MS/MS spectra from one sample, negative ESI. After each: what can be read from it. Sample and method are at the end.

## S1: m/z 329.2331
57.035;25.2 "C3H5O-"
59.014;100.0 "C2H3O2-"
87.009;40.3 "C3H3O3-"
97.093;22.3
143.072;49.6 "C7H11O3-"
160.168;19.8
Result: Best ion formula, uncertain: C18H33O5-. (p = 0.57) The spectrum may be mixed. Retention 6.2 min. Energy setting: 30.

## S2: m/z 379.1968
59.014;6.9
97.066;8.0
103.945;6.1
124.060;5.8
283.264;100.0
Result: Best ion formula, uncertain: C17H31O9-. Another ion of the same compound would help confirm this. Much of the strong signal is not assigned to this ion. The spectrum may be mixed. Retention 6.2 min. Energy setting: 30.

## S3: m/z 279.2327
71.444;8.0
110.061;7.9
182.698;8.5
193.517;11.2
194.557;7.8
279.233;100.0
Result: The ion is C18H31O2-. May be an in-source fragment. Retention 6.2 min. Energy setting: 30.

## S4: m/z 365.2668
59.014;8.6 "C2H3O2-"
283.264;100.0 "C18H35O2- (C2H3NaO2 lost)"
365.267;15.8 "precursor"
Result: Best ion formula, uncertain: C20H38NaO4-. Another ion of the same compound would help confirm this. (p = 0.79). Retention 6.2 min. Energy setting: 30.

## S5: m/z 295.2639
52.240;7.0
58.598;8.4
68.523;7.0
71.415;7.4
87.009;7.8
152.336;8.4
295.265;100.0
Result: Best ion formula, uncertain: C19H35O2-. This scan alone may not settle the call. Retention 6.2 min. Energy setting: 30.

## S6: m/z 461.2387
59.014;100.0 "C2H3O2-"
87.009;30.0 "C3H3O3-"
93.012;16.7
97.066;21.7 "C6H9O-"
113.061;22.5 "C6H9O2-"
139.140;17.6
245.942;18.7
283.266;29.6
357.681;18.7
429.155;55.9
Result: Best ion formula, uncertain: C22H37O10-. This scan alone may not settle the call. (p = 0.88) The spectrum may be mixed. Retention 6.2 min. Energy setting: 30.

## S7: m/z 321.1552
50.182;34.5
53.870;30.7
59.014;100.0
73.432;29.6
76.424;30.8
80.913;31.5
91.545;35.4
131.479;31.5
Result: The ion is C14H25O8-. This scan alone may not settle the call. Much of the strong signal is not assigned to this ion. Retention 6.1 min. Energy setting: 30.

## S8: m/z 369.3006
59.014;33.5 "C2H3O2-"
99.008;100.0 "C4H3O3-"
117.615;19.0
141.461;14.6
369.300;55.1 "precursor"
Result: Likely formula C22H42O4 ([M-H]-, ion C22H41O4-). (p = 0.92) The spectrum may be mixed. Retention 6.1 min. Energy setting: 30.
Structure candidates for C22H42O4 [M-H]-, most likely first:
4-octadecoxy-4-oxobutanoic acid, CCCCCCCCCCCCCCCCCCOC(=O)CCC(=O)O (30%)
4-(16-methylheptadecoxy)-4-oxobutanoic acid, CC(C)CCCCCCCCCCCCCCCOC(=O)CCC(=O)O (9%)
something else (61%)

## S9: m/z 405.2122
59.014;100.0 "C2H3O2-"
65.653;21.2
78.502;22.0
146.690;22.1
Result: Best ion formula, uncertain: C19H33O9-. This scan alone may not settle the call. (p = 0.88) The spectrum may be mixed. Retention 6.2 min. Energy setting: 30.

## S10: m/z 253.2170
91.963;8.2
111.117;10.9
116.008;9.1
171.104;15.0
209.155;58.6 "C13H21O2- (C3H8 lost)"
233.211;9.2
253.216;100.0 "precursor"
Result: Tentatively the lipid FA 16:1 (C16H30O2, [M-H]-). (p = 0.56) The spectrum may be mixed. Retention 6.2 min. Energy setting: 30.

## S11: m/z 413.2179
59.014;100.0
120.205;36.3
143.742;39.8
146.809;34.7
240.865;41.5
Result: The ion is C21H33O8-. This scan alone may not settle the call. Much of the strong signal is not assigned to this ion. The spectrum may be mixed. Retention 6.2 min. Energy setting: 30.

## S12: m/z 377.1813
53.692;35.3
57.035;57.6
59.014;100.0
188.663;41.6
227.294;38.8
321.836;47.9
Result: Best ion formula, uncertain: C17H29O9-. Much of the strong signal is not assigned to this ion. The spectrum may be mixed. Retention 6.2 min. Energy setting: 30.

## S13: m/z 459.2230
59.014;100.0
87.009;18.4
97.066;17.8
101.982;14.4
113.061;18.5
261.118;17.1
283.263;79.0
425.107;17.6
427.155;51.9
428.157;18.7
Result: No confident match or formula. The spectrum may be mixed. Retention 6.2 min. Energy setting: 30.

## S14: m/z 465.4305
59.014;19.8 "C2H3O2-"
61.988;16.6
233.764;5.4
283.264;16.4 "C18H35O2-"
405.287;7.2
465.431;100.0 "precursor"
Result: Best ion formula, uncertain: C30H57O3-. (p = 0.62). Retention 6.2 min. Energy setting: 30.

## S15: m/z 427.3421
59.014;24.5 "C2H3O2-"
66.990;13.0
75.009;100.0 "C2H3O3-"
87.009;14.2 "C3H3O3-"
121.030;26.2 "C7H5O2-"
311.335;15.0
351.326;38.3 "C23H43O2- (C2H4O3 lost)"
Result: Best ion formula, uncertain: C25H47O5-. Another ion of the same compound would help confirm this. (p = 0.84) The spectrum may be mixed. Retention 6.2 min. Energy setting: 30.

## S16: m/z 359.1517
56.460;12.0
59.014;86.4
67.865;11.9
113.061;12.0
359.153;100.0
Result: Best ion formula, uncertain: C17H25O8-. What was isolated is the M+2 isotope of that ion. (p = 0.70) The spectrum may be mixed. Retention 6.2 min. Energy setting: 30.

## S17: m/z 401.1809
57.424;11.9
59.014;100.0 "C2H3O2-"
61.191;12.9
99.046;14.9 "C5H7O2-"
109.044;12.6
113.565;13.2
188.358;12.7
217.677;12.6
249.401;12.6
348.582;13.5
Result: Best ion formula, uncertain: C19H29O9-. (p = 0.85) The spectrum may be mixed. Retention 6.2 min. Energy setting: 30.

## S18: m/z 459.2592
59.014;100.0 "C2H3O2-"
74.109;20.1
97.066;22.0 "C6H9O-"
113.872;16.4
137.007;20.0
283.264;52.3 "C18H35O2-"
Result: Best ion formula, uncertain: C23H39O9-. (p = 0.65) The spectrum may be mixed. Retention 6.2 min. Energy setting: 30.

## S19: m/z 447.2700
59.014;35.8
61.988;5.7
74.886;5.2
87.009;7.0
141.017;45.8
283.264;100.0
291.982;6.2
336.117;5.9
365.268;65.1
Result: Unassigned. Retention 6.2 min. Energy setting: 30.

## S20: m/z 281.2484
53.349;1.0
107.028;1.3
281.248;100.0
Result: The ion is C18H33O2-. May be an in-source fragment. Retention 6.1 min. Energy setting: 30.

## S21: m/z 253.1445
54.103;13.1
55.849;13.0
56.601;12.1
171.102;21.0 "C9H15O3- (C5H6O lost)"
209.154;100.0 "C13H21O2- (CO2 lost)"
222.497;11.9
Result: Likely formula C14H22O4 ([M-H]-, ion C14H21O4-). (p = 0.79) The spectrum may be mixed. Retention 6.2 min. Energy setting: 30.
Structure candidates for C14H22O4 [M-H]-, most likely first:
C=C1C(=O)OC(CCCCCCCC)C1C(=O)O (14%)
something else (86%)

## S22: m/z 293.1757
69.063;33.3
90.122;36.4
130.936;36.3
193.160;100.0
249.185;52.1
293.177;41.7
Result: The ion is C17H25O4-. Retention 6.2 min. Energy setting: 30.

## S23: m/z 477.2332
57.536;19.5
59.014;100.0 "C2H3O2-"
82.635;21.7
97.066;45.3 "C6H9O-"
358.988;19.9
Result: Best ion formula, uncertain: C22H37O11-. (p = 0.72). Retention 6.2 min. Energy setting: 30.

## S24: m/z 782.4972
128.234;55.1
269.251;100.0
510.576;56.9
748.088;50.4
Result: Best ion formula, uncertain: C42H73NO10P-. This scan alone may not settle the call. Much of the strong signal is not assigned to this ion. Retention 6.2 min. Energy setting: 30.

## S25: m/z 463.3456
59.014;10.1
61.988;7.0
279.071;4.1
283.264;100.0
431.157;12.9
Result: Formula candidates: C25H51O5S- (44% of fragment height). Retention 6.2 min. Energy setting: 30.

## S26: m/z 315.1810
59.014;100.0 "C2H3O2-"
60.968;12.1
67.002;11.5
87.009;26.3 "C3H3O3-"
112.102;11.8
143.072;13.5 "C7H11O3-"
266.879;12.3
274.060;13.2
274.857;11.7
315.181;32.6 "precursor"
Result: The ion is C16H27O6-. This scan alone may not settle the call. (p = 0.97) The spectrum may be mixed. Retention 6.1 min. Energy setting: 30.

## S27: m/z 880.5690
202.873;22.9
279.234;25.3
281.250;100.0
317.213;48.8 "C20H29O3-"
319.229;56.4
376.036;22.7 "C17H13O8P-•"
506.320;36.4
806.534;71.4 "C45H77NO9P- (C3H6O2 lost)"
Result: The ion is C48H83NO11P-. (p = 0.99). Retention 6.2 min. Energy setting: 30.

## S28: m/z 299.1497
59.014;79.6 "C2H3O2-"
78.933;27.9
87.009;60.4 "C3H3O3-"
97.066;32.1 "C6H9O-"
98.895;30.9
99.046;27.3 "C5H7O2-"
217.004;74.6
299.149;100.0 "precursor"
Result: Best ion formula, uncertain: C15H23O6-. This scan alone may not settle the call. (p = 0.83) The spectrum may be mixed. Retention 6.2 min. Energy setting: 30.

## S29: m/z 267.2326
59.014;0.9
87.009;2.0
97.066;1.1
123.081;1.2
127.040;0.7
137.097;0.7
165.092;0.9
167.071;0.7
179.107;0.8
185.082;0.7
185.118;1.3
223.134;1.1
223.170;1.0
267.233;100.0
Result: Likely formula C17H32O2 ([M-H]-, ion C17H31O2-). Retention 6.2 min. Energy setting: 30.

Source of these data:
Source: Caenorhabditis elegans
MS platform: Thermo Orbitrap ID-X Tribrid
Study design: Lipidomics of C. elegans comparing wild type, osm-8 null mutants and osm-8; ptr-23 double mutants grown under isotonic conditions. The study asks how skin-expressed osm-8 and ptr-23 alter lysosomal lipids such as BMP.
Sample metadata: time: day 1 adult; material: whole worms (day 1 adults); method: negative mode lipidomics, C18; genotype: wild type; medium: NGM plates with OP50, 51 mM NaCl
Project: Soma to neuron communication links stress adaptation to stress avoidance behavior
